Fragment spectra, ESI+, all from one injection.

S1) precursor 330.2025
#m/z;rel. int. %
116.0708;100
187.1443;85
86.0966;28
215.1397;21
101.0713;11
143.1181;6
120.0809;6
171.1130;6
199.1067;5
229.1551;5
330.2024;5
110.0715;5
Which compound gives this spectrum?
Ion C15H28N3O5+, likely [M+H]+ of C15H27N3O5; structure open. Confidence 0.96. Observed at 123 s.
Candidates for C15H27N3O5 [M+H]+, with the chance of each: Thr-Ile-Pro, CCC(C)C(NC(=O)C(N)C(C)O)C(=O)N1CCCC1C(=O)O, p=17% | Thr-Leu-Pro, CC(C)CC(NC(=O)C(N)C(C)O)C(=O)N1CCCC1C(=O)O, p=9% | none of these, p=74%

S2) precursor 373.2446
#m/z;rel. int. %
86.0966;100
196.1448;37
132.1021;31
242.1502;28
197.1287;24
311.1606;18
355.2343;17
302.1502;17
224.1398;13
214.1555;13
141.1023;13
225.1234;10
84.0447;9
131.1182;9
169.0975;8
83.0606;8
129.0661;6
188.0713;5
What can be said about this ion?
Mass differences fit H2O to 355.2343. Assigned ions: 242.1502 C11H20N3O3+, 196.1448 C10H18N3O+, 132.1021 C6H14NO2+, 86.0966 C5H12N+. [M+H]+ of C17H32N4O5; a weak lead is Gln-Leu-Ile, CCC(C)C(NC(=O)C(CC(C)C)NC(=O)C(N)CCC(N)=O)C(=O)O or something close to it. Confidence 0.51. Observed at 130 s.

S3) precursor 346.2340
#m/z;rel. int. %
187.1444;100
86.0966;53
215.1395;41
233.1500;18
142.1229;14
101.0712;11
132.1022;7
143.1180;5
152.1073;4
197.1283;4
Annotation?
[M+H]+ of C16H31N3O5; a weak lead is Thr-Leu-Ile, CCC(C)C(NC(=O)C(CC(C)C)NC(=O)C(N)C(C)O)C(=O)O or something close to it. Class: Polypeptides. Confidence 0.52. Observed at 131 s.
Candidates for C16H31N3O5 [M+H]+, with the chance of each: Thr-Ile-Ile, CCC(C)C(NC(=O)C(NC(=O)C(N)C(C)O)C(C)CC)C(=O)O, p=13% | Thr-Ile-Leu, CCC(C)C(NC(=O)C(N)C(C)O)C(=O)NC(CC(C)C)C(=O)O, p=7% | Thr-Leu-Ile, CCC(C)C(NC(=O)C(CC(C)C)NC(=O)C(N)C(C)O)C(=O)O, p=5% | none of these, p=75%

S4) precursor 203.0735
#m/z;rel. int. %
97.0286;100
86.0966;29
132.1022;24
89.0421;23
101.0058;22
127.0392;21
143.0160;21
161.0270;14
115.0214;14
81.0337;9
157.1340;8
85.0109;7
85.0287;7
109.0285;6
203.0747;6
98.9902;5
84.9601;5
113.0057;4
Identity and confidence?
Mass differences fit C3H6 to 161.0270. By mass alone: 127.0392 C6H7O3+, 97.0286 C5H5O2+, 81.0337 C5H5O+. Observed at 52 s.

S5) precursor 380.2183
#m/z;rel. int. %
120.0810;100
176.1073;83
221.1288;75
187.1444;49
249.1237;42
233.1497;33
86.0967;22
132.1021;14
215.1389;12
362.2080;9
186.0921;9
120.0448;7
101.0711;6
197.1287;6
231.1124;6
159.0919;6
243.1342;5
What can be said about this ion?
Fragment formulas: 249.1237 C13H17N2O3+, 233.1497 C10H21N2O4+, 221.1288 C12H17N2O2+, 187.1444 C9H19N2O2+, 176.1073 C11H14NO+, 120.0810 C8H10N+. [M+H]+ of C19H29N3O5; a weak lead is Phe-Leu-Thr, CC(C)CC(NC(=O)C(N)Cc1ccccc1)C(=O)NC(C(=O)O)C(C)O or something close to it. Confidence 0.52. Observed at 137 s.

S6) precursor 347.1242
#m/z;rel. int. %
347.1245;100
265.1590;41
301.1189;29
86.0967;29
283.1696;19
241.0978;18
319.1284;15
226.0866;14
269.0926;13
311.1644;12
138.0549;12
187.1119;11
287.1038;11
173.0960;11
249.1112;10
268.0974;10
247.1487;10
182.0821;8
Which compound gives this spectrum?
Probably not a sample metabolite as such: calcium adduct ion, CaC13H25NO7+. Confidence 0.54. Observed at 134 s.

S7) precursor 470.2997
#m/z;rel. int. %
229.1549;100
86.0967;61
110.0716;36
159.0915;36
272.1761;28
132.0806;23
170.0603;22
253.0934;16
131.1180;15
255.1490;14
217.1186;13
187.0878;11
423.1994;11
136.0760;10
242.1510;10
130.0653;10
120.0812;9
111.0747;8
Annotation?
Ion formula probably C22H40N5O6+. This scan alone may not settle the call. Confidence 0.68. Observed at 130 s.

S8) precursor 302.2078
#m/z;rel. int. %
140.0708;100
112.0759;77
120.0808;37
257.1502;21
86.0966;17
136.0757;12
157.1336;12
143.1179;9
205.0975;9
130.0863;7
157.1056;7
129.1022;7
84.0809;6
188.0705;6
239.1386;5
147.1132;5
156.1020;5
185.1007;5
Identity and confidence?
Mass differences fit C2H7N to 257.1502. Ion formula probably C14H28N3O4+. This scan alone may not settle the call. Confidence 0.75. Observed at 127 s.
Candidates for C14H27N3O4 [M+H]+, with the chance of each: CC(C)CC(N)C(=O)NCC(=O)NC(CC(C)C)C(=O)O, p=5% | Gly-Leu-Leu, CC(C)CC(NC(=O)C(CC(C)C)NC(=O)CN)C(=O)O, p=4% | Gly-Leu-Ile, CCC(C)C(NC(=O)C(CC(C)C)NC(=O)CN)C(=O)O, p=4% | Gly-Ile-Leu, CCC(C)C(NC(=O)CN)C(=O)NC(CC(C)C)C(=O)O, p=3% | none of these, p=84%

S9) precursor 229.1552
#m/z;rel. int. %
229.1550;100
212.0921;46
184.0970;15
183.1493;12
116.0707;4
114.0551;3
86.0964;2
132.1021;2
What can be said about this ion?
Mass differences fit C2H7N to 184.0970, CH2O2 to 183.1493. Ion C11H21N2O3+, likely [M+H]+ of C11H20N2O3; structure open. Observed at 72 s.

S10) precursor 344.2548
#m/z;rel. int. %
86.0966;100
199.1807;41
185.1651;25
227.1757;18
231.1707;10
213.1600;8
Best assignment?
[M+H]+ of C17H33N3O4; a weak lead is Val-Leu-Ile, CCC(C)C(NC(=O)C(CC(C)C)NC(=O)C(N)C(C)C)C(=O)O or something close to it. Confidence 0.51. Observed at 133 s.

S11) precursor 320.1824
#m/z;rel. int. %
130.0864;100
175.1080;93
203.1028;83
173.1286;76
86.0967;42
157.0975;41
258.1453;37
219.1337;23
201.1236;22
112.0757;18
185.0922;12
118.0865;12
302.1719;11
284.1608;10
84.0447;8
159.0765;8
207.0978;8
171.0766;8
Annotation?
Mass differences fit H2O to 302.1719, 2 H2O to 284.1608. [M+H]+ of C13H25N3O6; a weak lead is Thr-Thr-Val, CC(C)C(NC(=O)C(NC(=O)C(N)C(C)O)C(C)O)C(=O)O or something close to it. Confidence 0.54. Observed at 47 s.
Candidates for C13H25N3O6 [M+H]+, with the chance of each: Thr-Thr-Val, CC(C)C(NC(=O)C(NC(=O)C(N)C(C)O)C(C)O)C(=O)O, p=54% | none of these, p=46%

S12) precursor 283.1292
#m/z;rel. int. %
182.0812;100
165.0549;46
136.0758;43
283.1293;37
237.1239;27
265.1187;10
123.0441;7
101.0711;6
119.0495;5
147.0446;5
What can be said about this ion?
Mass differences fit CH2O2 to 237.1239. Main product ions: 265.1187 C13H17N2O4+, 237.1239 C12H17N2O3+, 182.0812 C9H12NO3+, 165.0549 C9H9O3+, 136.0758 C8H10NO+, 123.0441 C7H7O2+. [M+H]+ of C13H18N2O5; a weak lead is Thr-Tyr, CC(O)C(N)C(=O)NC(Cc1ccc(O)cc1)C(=O)O or something close to it. Confidence 0.67. Observed at 50 s.
Candidates for C13H18N2O5 [M+H]+, with the chance of each: Thr-Tyr, CC(O)C(N)C(=O)NC(Cc1ccc(O)cc1)C(=O)O, p=67% | none of these, p=33%

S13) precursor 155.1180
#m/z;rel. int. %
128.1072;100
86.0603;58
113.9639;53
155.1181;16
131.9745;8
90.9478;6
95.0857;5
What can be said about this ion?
Mass differences fit HCN to 128.1072. Fragments: 128.1072 C7H14NO+, 95.0857 C7H11+, 86.0603 C4H8NO+. Ion C8H15N2O+, likely [M+H]+ of C8H14N2O; structure open. Confidence 0.90. Observed at 136 s.
Candidates for C8H14N2O [M+H]+, with the chance of each: 4-propan-2-ylmorpholine-3-carbonitrile, CC(C)N1CCOCC1C#N, p=14% | 2-methyl-2-morpholin-4-ylpropanenitrile, CC(C)(C#N)N1CCOCC1, p=3% | none of these, p=83%

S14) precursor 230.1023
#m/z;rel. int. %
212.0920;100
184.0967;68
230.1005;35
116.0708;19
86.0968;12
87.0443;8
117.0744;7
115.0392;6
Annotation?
Mass differences fit H2O to 212.0920, CH2O2 to 184.0967. [M+H]+ of C10H15NO5, probably 1-(4-carboxybutanoyl)pyrrolidine-2-carboxylic acid, O=C(O)CCCC(=O)N1CCCC1C(=O)O. Class: Carboxylic acids and derivatives. Confidence 0.72. Observed at 124 s.
Candidates for C10H15NO5 [M+H]+, with the chance of each: 1-(4-carboxybutanoyl)pyrrolidine-2-carboxylic acid, O=C(O)CCCC(=O)N1CCCC1C(=O)O, p=72% | 1-[(3R)-3-carboxybutanoyl]pyrrolidine-2-carboxylic acid, CC(CC(=O)N1CCCC1C(=O)O)C(=O)O, p=3% | none of these, p=25%

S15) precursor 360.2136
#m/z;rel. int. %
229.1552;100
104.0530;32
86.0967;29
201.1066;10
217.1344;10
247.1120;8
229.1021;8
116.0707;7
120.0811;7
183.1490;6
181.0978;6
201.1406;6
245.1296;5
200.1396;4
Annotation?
Ion C16H30N3O6+, likely [M+H]+ of C16H29N3O6; structure open. This scan alone may not settle the call. Confidence 0.90. Observed at 128 s.

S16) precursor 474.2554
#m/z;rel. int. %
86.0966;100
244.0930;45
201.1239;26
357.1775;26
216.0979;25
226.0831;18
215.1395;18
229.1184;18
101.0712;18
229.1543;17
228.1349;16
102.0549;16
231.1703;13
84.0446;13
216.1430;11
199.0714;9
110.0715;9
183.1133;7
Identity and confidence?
Ion formula probably C20H36N5O8+. Confidence 0.69. Observed at 127 s.
Candidates for C20H35N5O8 [M+H]+, with the chance of each: CC(C)CC(NC(=O)C(CCC(=O)O)NC(=O)C(N)CC(N)=O)C(=O)NC(C(=O)O)C(C)C (in silico), p=7% | CCC(C)C(NC(=O)C(CCC(=O)O)NC(=O)C(N)CC(N)=O)C(=O)NC(C(=O)O)C(C)C (in silico), p=3% | none of these, p=90%

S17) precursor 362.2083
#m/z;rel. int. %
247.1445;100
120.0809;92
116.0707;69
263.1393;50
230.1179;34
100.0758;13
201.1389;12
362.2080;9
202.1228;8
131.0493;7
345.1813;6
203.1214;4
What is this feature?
Peaks explained: 247.1445 C14H19N2O2+, 120.0809 C8H10N+. [M+H]+ of C19H27N3O4; a weak lead is Val-Phe-Pro, CC(C)C(N)C(=O)NC(Cc1ccccc1)C(=O)N1CCCC1C(=O)O or something close to it. Confidence 0.52. Observed at 133 s.

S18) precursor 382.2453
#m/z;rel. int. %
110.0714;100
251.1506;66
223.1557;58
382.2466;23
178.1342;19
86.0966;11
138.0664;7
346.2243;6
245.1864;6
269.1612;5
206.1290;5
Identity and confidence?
Peaks explained: 251.1506 C12H19N4O2+, 223.1557 C11H19N4O+, 178.1342 C10H16N3+, 110.0714 C5H8N3+. [M+H]+ of C18H31N5O4; a weak lead is CCC(C)C(N)C(=O)NC(Cc1cnc[nH]1)C(=O)NC(CC(C)C)C(=O)O or something close to it. Confidence 0.52. Observed at 123 s.
Candidates for C18H31N5O4 [M+H]+, with the chance of each: CC(C)CC(N)C(=O)NC(Cc1cnc[nH]1)C(=O)NC(CC(C)C)C(=O)O, p=15% | CCC(C)C(NC(=O)C(Cc1cnc[nH]1)NC(=O)C(N)CC(C)C)C(=O)O, p=9% | CCC(C)C(N)C(=O)NC(Cc1cnc[nH]1)C(=O)NC(CC(C)C)C(=O)O, p=5% | CCC(C)C(N)C(=O)NC(Cc1cnc[nH]1)C(=O)NC(C(=O)O)C(C)CC, p=4% | none of these, p=67%

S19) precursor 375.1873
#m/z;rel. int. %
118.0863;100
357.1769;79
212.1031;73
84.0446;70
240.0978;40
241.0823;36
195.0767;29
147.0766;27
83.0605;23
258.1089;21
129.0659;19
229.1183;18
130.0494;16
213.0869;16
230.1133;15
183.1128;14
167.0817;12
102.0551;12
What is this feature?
Mass differences fit H2O to 357.1769. [M+H]+ of C15H26N4O7; a weak lead is Gln-Glu-Val, CC(C)C(NC(=O)C(CCC(=O)O)NC(=O)C(N)CCC(N)=O)C(=O)O or something close to it. Confidence 0.51. Observed at 47 s.
Candidates for C15H26N4O7 [M+H]+, with the chance of each: Gln-Glu-Val, CC(C)C(NC(=O)C(CCC(=O)O)NC(=O)C(N)CCC(N)=O)C(=O)O, p=35% | Glu-Gln-Val, CC(C)C(NC(=O)C(CCC(N)=O)NC(=O)C(N)CCC(=O)O)C(=O)O, p=9% | none of these, p=56%

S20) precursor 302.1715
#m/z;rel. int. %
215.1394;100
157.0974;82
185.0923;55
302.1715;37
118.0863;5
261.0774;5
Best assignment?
[M+H]+ of C13H23N3O5; a weak lead is Ser-Pro-Val, CC(C)C(NC(=O)C1CCCN1C(=O)C(N)CO)C(=O)O or something close to it. Confidence 0.70. Observed at 49 s.
Candidates for C13H23N3O5 [M+H]+, with the chance of each: Ser-Pro-Val, CC(C)C(NC(=O)C1CCCN1C(=O)C(N)CO)C(=O)O, p=70% | none of these, p=30%

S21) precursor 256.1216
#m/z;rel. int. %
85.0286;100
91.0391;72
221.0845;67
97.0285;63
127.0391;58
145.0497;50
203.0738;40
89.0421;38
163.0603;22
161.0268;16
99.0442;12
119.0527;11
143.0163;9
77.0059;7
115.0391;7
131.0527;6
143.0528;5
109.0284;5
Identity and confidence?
Mass differences fit H2O + NH3 to 221.0845. Fragments: 221.0845 C9H17O4S+, 97.0285 C5H5O2+, 91.0391 C3H7O3+, 85.0286 C4H5O2+. Tentatively IPTG, CC(C)SC1OC(CO)C(O)C(O)C1O (C9H18O5S, [M+NH4]+). Confidence 0.59. Observed at 50 s.
Candidates for C9H18O5S [M+NH4]+, with the chance of each: IPTG, CC(C)SC1OC(CO)C(O)C(O)C1O, p=59% | 2-(hydroxymethyl)-6-propylsulfanyloxane-3,4,5-triol, CCCSC1OC(CO)C(O)C(O)C1O, p=11% | CC(C)SC1OC(C(O)CO)C(O)C1O, p=4% | CCCSC1OC(C(O)CO)C(O)C1O, p=3% | none of these, p=23%

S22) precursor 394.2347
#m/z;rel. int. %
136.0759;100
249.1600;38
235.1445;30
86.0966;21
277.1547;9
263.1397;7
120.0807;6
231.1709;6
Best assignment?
Fragment formulas: 249.1600 C14H21N2O2+, 235.1445 C13H19N2O2+, 136.0759 C8H10NO+, 86.0966 C5H12N+. [M+H]+ of C20H31N3O5; a weak lead is Tyr-Leu-Val, CC(C)CC(NC(=O)C(N)Cc1ccc(O)cc1)C(=O)NC(C(=O)O)C(C)C or something close to it. Confidence 0.53. Observed at 132 s.
Candidates for C20H31N3O5 [M+H]+, with the chance of each: Tyr-Leu-Val, CC(C)CC(NC(=O)C(N)Cc1ccc(O)cc1)C(=O)NC(C(=O)O)C(C)C, p=35% | Tyr-Ile-Val, CCC(C)C(NC(=O)C(N)Cc1ccc(O)cc1)C(=O)NC(C(=O)O)C(C)C, p=5% | Tyr-Val-Leu, CC(C)CC(NC(=O)C(NC(=O)C(N)Cc1ccc(O)cc1)C(C)C)C(=O)O, p=4% | none of these, p=56%

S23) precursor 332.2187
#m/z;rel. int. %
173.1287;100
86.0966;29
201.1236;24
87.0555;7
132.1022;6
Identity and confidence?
[M+H]+ of C15H29N3O5; a weak lead is Ser-Ile-Leu, CCC(C)C(NC(=O)C(N)CO)C(=O)NC(CC(C)C)C(=O)O or something close to it. Confidence 0.51. Observed at 131 s.
Candidates for C15H29N3O5 [M+H]+, with the chance of each: Ser-Ile-Ile, CCC(C)C(NC(=O)C(NC(=O)C(N)CO)C(C)CC)C(=O)O, p=16% | Ser-Ile-Leu, CCC(C)C(NC(=O)C(N)CO)C(=O)NC(CC(C)C)C(=O)O, p=10% | Ser-Leu-Leu, CC(C)CC(NC(=O)C(CC(C)C)NC(=O)C(N)CO)C(=O)O, p=4% | Ser-Leu-Ile, CCC(C)C(NC(=O)C(CC(C)C)NC(=O)C(N)CO)C(=O)O, p=4% | none of these, p=66%

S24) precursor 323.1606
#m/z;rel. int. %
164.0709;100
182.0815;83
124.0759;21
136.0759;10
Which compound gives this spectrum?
Assigned ions: 182.0815 C9H12NO3+, 164.0709 C9H10NO2+. Ion formula probably C16H23N2O5+. Confidence 0.51. Observed at 136 s.

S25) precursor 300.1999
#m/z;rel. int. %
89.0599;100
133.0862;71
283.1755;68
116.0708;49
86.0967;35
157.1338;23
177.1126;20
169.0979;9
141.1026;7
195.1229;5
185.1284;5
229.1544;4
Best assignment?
By mass alone: 116.0708 C5H10NO2+, 89.0599 C4H9O2+, 86.0967 C5H12N+. Possible markers: 89.0599 (polyethylene glycol unit), 86.0967 (leucine or isoleucine immonium). Observed at 124 s.

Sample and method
Sample origin: Mus musculus
Instrument: Q Exactive
Preparation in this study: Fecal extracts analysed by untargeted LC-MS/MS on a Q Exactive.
Sample metadata: medium: high-fat diet; treatment: BSH inactive (BSH-); material: feces
Data set: BSH diet mouse fecal QE
